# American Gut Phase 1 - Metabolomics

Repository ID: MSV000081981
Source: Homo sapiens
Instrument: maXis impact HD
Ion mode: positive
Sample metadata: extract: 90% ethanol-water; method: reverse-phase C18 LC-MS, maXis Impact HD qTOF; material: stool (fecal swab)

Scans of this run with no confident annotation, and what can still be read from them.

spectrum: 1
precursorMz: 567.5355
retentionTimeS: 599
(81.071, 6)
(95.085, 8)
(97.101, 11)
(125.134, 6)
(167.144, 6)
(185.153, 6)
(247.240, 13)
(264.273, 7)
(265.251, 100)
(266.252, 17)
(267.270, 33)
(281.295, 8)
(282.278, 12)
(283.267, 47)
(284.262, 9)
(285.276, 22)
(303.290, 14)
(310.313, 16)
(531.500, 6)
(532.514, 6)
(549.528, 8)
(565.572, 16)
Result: The ion is C36H71O4+. A better scan would help confirm this.

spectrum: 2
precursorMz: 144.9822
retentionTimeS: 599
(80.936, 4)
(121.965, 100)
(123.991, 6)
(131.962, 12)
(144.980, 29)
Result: Likely inorganic or metal-containing ion. (p = 0.65)

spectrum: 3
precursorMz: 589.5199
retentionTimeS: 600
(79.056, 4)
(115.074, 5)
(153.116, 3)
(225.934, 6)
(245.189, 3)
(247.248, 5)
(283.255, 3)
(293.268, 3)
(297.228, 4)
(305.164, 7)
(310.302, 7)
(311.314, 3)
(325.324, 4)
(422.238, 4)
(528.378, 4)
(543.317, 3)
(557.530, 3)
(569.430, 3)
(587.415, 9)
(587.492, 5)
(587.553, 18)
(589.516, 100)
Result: Best ion formula, uncertain: C38H69O4+. A better scan would help confirm this.

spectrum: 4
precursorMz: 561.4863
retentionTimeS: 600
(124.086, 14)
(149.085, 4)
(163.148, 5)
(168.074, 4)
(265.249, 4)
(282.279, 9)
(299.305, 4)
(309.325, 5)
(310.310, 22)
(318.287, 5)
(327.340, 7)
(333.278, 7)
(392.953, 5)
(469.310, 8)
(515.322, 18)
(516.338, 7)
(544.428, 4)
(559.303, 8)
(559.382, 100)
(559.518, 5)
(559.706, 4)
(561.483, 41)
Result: The ion is C36H65O4+. A better scan would help confirm this.

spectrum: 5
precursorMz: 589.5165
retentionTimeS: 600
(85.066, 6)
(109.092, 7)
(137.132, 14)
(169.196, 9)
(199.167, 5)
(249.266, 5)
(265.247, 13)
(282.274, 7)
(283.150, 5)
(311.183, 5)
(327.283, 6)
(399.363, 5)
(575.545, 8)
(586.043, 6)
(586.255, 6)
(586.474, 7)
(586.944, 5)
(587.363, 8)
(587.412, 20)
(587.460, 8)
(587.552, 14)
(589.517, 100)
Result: Best ion formula, uncertain: C38H69O4+. A better scan would help confirm this.

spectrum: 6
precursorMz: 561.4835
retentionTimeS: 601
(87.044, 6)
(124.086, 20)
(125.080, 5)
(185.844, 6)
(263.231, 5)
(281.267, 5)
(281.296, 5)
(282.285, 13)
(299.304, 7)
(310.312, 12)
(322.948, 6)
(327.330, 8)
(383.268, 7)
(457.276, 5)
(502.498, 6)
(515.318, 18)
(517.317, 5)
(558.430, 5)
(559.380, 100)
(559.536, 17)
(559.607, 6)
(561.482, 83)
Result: Low-mass fragments fit 124.086 C6H10N3+, 87.044 C4H7O2+.

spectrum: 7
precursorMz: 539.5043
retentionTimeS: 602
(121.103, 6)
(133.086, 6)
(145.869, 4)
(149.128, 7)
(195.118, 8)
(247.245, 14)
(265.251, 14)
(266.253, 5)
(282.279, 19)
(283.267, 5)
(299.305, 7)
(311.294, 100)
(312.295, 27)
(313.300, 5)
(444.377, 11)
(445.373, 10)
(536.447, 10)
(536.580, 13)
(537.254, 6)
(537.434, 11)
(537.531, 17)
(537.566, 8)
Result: The ion is C34H67O4+. Some main peaks are unassigned, so the spectrum may be mixed.

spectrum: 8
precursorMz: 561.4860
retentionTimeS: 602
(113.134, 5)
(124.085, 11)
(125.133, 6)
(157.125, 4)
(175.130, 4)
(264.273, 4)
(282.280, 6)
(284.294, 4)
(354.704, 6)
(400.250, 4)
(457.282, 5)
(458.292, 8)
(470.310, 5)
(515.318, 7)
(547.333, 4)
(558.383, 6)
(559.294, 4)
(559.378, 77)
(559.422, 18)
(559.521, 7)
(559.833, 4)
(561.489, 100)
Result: Best ion formula, uncertain: C36H65O4+. A better scan would help confirm this.
